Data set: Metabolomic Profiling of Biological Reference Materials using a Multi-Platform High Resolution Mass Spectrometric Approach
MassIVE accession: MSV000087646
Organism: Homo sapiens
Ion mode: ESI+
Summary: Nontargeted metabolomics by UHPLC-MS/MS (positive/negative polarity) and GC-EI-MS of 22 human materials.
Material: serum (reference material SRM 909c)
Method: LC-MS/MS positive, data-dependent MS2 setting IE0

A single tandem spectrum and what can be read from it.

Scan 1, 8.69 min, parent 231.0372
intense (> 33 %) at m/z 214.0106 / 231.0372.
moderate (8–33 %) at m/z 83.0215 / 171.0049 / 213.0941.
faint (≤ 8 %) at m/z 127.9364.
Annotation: Neutral losses: NH3 to 214.0106. Formula candidates: C9H8N2NaO4+ (71% of fragment height); C4H12N2O7P+ (56% of fragment height). If right, neutral C9H8N2O4, [M+Na]+. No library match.
